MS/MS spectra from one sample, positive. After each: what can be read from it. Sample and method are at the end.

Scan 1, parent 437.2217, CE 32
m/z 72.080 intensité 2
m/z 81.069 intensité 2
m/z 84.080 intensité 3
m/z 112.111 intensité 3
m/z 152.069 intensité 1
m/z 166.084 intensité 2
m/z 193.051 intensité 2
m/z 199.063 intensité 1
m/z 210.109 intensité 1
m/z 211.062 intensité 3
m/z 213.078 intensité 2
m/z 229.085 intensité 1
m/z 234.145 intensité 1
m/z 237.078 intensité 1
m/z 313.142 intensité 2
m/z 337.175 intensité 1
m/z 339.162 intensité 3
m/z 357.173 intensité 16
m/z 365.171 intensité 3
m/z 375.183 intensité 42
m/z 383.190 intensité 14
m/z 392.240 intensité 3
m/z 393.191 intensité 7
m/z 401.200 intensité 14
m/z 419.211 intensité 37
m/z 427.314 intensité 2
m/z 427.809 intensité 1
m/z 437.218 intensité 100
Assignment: Mass differences fit H2O to 419.211, 2 H2O to 401.200, 3 H2O to 383.190. The spectrum may be mixed. Retention time: 10.5 min.

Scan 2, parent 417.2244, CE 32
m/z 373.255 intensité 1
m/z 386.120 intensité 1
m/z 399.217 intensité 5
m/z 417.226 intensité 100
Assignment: Ion formula probably C22H34NaO6+. This scan alone may not settle the call. Retention time: 10.4 min.

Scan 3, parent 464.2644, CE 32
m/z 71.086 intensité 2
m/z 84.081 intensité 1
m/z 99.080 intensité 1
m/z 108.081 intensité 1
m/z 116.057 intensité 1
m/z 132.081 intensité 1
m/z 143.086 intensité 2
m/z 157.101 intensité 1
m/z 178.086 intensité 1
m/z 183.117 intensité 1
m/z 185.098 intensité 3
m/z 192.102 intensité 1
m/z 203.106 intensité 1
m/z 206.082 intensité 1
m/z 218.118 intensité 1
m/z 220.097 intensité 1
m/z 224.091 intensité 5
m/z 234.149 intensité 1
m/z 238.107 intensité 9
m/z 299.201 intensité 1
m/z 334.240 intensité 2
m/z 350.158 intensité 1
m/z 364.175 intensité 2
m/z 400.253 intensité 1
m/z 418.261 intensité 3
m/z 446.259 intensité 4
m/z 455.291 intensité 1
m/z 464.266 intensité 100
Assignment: Ion formula probably C25H38NO7+. Retention time: 10.5 min.
Fragment ions: m/z 71.086 C5H11+ | m/z 84.081 C5H10N+ | m/z 99.080 C6H11O+ | m/z 108.081 C7H10N+ | m/z 132.081 C9H10N+ | m/z 143.086 C11H11+ | m/z 157.101 C12H13+ | m/z 178.086 C10H12NO2+ | m/z 183.117 C14H15+ | m/z 192.102 C11H14NO2+ | m/z 203.106 C13H15O2+ | m/z 206.082 C11H12NO3+ | m/z 218.118 C13H16NO2+ | m/z 220.097 C12H14NO3+ | m/z 224.091 C11H14NO4+ | m/z 234.149 C14H20NO2+ | m/z 238.107 C12H16NO4+ | m/z 299.201 C20H27O2+ | m/z 364.175 C19H26NO6+ | m/z 464.266 C25H38NO7+ (precursor)

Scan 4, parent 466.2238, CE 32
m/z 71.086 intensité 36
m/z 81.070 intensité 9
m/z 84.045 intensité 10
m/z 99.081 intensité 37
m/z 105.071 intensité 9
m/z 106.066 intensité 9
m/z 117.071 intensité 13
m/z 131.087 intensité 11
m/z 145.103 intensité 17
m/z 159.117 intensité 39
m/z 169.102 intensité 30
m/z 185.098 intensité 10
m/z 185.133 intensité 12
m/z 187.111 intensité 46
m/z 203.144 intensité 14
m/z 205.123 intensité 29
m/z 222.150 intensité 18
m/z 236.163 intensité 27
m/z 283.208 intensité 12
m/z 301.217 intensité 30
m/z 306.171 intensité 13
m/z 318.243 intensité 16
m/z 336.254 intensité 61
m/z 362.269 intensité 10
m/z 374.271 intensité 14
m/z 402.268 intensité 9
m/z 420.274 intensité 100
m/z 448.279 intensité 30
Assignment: The ion is C22H37NNaO6S+. This ion alone may not settle the call. The spectrum may be mixed. Retention time: 10.5 min.
Fragment ions: m/z 71.086 C5H11+ | m/z 81.070 C6H9+ | m/z 84.045 C4H6NO+ | m/z 99.081 C6H11O+ | m/z 105.071 C8H9+ | m/z 106.066 C7H8N+ | m/z 117.071 C9H9+ | m/z 159.117 C12H15+ | m/z 185.133 C14H17+ | m/z 187.111 C13H15O+ | m/z 205.123 C13H17O2+ | m/z 236.163 C12H23NNaO2+ | m/z 301.217 C20H29O2+ | m/z 306.171 C17H24NO4+ | m/z 318.243 C20H32NO2+ | m/z 336.254 C20H34NO3+ | m/z 362.269 C22H36NO3+

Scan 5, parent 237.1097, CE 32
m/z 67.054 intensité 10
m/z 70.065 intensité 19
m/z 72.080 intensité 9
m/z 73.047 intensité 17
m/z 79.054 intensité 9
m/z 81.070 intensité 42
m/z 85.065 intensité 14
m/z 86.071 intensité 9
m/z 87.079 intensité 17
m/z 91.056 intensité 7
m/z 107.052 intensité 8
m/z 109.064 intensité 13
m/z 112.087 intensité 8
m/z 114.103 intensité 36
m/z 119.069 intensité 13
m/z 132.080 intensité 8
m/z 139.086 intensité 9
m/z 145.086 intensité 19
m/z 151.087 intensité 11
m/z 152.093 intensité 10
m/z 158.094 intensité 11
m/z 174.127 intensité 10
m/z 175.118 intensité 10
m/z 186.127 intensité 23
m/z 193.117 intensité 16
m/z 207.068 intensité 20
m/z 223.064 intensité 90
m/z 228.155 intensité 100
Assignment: Likely metal adduct ion. The spectrum may be mixed. Retention time: 10.5 min.

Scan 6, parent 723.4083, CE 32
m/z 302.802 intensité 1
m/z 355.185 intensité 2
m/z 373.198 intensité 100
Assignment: Ion formula probably C40H60NaO10+. Retention time: 10.4 min.
Fragment ions: m/z 373.198 C20H30NaO5+

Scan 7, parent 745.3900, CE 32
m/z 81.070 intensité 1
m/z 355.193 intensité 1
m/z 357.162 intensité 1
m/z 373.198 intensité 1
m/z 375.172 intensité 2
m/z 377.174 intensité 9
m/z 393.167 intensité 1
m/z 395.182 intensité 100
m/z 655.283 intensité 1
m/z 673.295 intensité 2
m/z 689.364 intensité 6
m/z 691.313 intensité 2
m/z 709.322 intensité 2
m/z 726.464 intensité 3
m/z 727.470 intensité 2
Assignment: Unknown. Retention time: 10.4 min.

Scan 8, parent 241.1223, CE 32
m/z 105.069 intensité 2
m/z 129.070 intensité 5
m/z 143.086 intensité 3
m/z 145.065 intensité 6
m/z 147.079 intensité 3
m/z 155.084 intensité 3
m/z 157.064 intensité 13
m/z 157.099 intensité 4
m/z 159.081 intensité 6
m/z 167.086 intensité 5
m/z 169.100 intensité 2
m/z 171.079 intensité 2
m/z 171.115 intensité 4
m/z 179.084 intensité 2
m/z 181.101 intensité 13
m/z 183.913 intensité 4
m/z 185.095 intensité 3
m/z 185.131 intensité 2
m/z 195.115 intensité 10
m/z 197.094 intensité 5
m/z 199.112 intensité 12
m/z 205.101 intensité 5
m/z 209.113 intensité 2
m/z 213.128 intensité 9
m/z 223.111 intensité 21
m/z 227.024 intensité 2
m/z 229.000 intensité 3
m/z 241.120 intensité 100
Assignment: Mass differences fit H2O to 223.111, CO to 213.128, C2H2O to 199.112, C2H4O2 to 181.101. Fragments with one fitting formula: 143.086 C11H11+, 129.070 C10H9+. Retention time: 10.4 min.

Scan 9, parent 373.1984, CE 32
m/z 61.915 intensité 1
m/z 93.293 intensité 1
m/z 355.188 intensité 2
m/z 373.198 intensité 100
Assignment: The ion is C20H30NaO5+. Possibly formed in the source. Retention time: 10.5 min.

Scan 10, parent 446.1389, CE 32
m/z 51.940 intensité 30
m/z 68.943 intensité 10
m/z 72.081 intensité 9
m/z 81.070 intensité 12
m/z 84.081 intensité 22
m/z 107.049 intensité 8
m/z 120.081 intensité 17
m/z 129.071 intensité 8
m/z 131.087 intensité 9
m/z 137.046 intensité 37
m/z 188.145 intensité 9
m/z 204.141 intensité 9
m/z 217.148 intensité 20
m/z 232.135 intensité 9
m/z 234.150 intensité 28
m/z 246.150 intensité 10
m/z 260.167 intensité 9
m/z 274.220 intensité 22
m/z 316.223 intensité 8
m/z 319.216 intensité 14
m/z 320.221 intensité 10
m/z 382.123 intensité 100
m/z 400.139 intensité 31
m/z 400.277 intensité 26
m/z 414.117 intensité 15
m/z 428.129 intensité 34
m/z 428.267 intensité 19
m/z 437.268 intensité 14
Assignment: Mass differences fit H2O to 428.129, CH2O2 + H2O to 382.123. Fragments with one fitting formula: 137.046 C5H5N4O+, 120.081 C8H10N+, 107.049 C7H7O+, 84.081 C5H10N+, 81.070 C6H9+, 72.081 C4H10N+. Retention time: 10.4 min.

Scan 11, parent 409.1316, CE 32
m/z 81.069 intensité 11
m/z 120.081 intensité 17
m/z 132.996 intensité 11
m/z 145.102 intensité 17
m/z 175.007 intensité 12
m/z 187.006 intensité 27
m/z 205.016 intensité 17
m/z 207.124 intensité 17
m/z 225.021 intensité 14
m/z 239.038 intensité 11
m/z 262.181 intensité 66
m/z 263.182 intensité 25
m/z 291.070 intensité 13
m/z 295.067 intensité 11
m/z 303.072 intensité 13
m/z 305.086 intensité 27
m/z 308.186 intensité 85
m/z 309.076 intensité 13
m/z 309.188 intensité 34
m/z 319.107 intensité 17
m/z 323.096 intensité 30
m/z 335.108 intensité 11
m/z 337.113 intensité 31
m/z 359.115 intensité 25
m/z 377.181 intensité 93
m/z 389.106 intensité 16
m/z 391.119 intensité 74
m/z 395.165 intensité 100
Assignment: Reads as calcium adduct ion (CaC14H29N2O7S+). The spectrum may be mixed. Retention time: 10.4 min.

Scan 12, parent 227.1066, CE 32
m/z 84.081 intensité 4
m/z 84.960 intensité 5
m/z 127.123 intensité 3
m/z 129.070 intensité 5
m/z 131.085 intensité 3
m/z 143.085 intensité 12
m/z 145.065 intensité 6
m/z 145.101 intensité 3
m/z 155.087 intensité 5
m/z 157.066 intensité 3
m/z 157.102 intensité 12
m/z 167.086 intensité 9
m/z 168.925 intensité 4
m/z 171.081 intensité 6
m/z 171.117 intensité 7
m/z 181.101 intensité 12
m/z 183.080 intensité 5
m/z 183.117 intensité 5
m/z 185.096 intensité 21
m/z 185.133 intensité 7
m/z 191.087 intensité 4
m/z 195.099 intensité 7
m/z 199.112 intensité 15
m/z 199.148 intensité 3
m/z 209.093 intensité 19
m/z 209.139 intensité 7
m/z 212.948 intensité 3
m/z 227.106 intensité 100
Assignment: Mass differences fit CO to 199.112, C2H2O to 185.096, CH2O2 to 181.101, C2H4O2 to 167.086. Fragments with one fitting formula: 171.117 C13H15+, 157.102 C12H13+, 145.101 C11H13+, 143.085 C11H11+, 131.085 C10H11+, 129.070 C10H9+, 84.081 C5H10N+. The spectrum may be mixed. Retention time: 10.4 min.

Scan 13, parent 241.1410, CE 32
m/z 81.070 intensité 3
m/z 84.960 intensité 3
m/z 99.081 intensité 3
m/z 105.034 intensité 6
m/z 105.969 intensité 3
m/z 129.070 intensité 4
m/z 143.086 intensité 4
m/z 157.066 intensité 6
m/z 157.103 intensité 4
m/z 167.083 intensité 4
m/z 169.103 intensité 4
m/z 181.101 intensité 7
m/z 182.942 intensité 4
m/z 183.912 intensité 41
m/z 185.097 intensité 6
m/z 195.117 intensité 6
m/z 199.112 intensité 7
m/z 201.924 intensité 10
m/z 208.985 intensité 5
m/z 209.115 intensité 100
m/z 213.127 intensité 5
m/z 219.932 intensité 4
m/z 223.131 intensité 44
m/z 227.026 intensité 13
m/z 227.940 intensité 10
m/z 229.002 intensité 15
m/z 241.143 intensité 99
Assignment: Mass differences fit H2O to 223.131, CH4O to 209.115. Retention time: 10.5 min.

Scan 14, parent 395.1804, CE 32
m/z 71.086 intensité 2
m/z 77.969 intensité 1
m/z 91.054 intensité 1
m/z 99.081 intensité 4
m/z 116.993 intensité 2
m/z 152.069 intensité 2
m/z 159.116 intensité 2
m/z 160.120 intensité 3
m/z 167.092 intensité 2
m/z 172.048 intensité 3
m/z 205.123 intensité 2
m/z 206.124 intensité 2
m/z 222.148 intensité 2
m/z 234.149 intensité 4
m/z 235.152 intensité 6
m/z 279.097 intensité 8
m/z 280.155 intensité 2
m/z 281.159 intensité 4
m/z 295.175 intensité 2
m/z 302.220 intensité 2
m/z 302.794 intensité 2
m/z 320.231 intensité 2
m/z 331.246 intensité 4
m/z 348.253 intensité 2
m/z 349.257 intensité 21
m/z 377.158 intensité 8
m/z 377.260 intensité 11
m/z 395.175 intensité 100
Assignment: Fragments with one fitting formula: 99.081 C6H11O+, 71.086 C5H11+. The spectrum may be mixed. Retention time: 10.4 min.

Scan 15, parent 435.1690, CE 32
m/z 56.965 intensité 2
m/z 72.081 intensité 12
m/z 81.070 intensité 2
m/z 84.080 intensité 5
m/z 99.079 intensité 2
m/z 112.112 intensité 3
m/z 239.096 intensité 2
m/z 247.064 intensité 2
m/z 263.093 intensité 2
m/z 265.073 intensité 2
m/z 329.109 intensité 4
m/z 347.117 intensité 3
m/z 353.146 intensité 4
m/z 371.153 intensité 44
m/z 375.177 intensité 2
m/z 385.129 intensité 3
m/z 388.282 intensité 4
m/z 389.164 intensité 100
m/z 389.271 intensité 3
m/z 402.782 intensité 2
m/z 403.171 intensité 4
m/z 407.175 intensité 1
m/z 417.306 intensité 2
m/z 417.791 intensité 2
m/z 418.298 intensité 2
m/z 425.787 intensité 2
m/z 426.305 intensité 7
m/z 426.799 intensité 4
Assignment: Mass differences fit CH2O2 to 389.164, CH2O2 + H2O to 371.153. Fragments with one fitting formula: 84.080 C5H10N+, 72.081 C4H10N+. Retention time: 10.4 min.

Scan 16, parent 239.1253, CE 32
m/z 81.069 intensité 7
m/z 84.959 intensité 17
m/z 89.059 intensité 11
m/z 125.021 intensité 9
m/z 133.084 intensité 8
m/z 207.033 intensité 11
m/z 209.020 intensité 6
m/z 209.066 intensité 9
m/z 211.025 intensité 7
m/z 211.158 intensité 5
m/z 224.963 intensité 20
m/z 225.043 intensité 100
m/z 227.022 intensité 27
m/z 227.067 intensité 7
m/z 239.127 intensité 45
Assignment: Likely siloxane background ion. Retention time: 10.5 min.

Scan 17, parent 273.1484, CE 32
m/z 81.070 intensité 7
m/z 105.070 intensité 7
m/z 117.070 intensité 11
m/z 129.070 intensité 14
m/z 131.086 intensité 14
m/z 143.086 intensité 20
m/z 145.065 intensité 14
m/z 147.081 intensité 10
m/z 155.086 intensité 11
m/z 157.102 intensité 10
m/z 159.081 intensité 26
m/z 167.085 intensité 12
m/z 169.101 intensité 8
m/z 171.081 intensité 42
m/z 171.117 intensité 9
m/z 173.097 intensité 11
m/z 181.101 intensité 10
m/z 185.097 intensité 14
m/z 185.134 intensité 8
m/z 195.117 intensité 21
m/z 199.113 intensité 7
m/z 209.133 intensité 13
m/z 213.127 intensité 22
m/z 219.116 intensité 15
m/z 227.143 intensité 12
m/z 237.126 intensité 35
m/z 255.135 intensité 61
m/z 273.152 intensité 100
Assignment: Mass differences fit CH2O2 to 227.143, 3 H2O to 219.116, C2H4O2 to 213.127, CH2O2 + H2O to 209.133. Fragments with one fitting formula: 171.117 C13H15+, 169.101 C13H13+, 155.086 C12H11+, 143.086 C11H11+, 131.086 C10H11+, 129.070 C10H9+, 117.070 C9H9+, 105.070 C8H9+, 81.070 C6H9+. Retention time: 10.4 min.

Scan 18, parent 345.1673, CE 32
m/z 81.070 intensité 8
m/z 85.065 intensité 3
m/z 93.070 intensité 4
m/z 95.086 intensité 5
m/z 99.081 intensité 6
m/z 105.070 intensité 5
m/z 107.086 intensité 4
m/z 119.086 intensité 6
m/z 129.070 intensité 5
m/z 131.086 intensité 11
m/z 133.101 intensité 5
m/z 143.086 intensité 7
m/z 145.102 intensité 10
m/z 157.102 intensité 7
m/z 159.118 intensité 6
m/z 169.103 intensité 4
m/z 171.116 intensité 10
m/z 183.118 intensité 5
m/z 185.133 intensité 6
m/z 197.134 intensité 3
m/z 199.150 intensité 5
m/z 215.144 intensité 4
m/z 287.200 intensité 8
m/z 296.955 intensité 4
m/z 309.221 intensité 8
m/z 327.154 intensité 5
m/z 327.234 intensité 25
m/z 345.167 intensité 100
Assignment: Fragments with one fitting formula: 171.116 C13H15+, 159.118 C12H15+, 143.086 C11H11+, 133.101 C10H13+, 131.086 C10H11+, 129.070 C10H9+, 119.086 C9H11+, 107.086 C8H11+, 105.070 C8H9+, 99.081 C6H11O+, 95.086 C7H11+, 93.070 C7H9+, 85.065 C5H9O+, 81.070 C6H9+. Retention time: 10.5 min.

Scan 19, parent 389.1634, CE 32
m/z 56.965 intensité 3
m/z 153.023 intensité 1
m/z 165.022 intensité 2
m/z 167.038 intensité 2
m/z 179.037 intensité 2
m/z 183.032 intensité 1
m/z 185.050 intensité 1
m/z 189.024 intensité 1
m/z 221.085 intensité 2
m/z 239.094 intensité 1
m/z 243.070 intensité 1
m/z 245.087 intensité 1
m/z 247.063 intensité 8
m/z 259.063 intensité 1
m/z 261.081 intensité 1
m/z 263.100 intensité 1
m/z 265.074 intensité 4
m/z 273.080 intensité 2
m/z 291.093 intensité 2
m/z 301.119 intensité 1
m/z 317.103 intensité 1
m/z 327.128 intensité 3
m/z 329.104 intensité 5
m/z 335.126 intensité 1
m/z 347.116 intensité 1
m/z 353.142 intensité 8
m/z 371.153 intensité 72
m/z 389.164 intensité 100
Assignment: Likely metal adduct ion. Retention time: 10.4 min.

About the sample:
Source: Homo sapiens
Acquired on: Thermo Q Exactive HF-X Orbitrap
This injection: birth outcome: Live birth; clinical group: low semen quality; material: seminal plasma; seminal quality: LSQ; chromatography: Reversed phase; Acquity UPLC HSS T3 C18 (100 x 2.1mm, 1.8um)
Data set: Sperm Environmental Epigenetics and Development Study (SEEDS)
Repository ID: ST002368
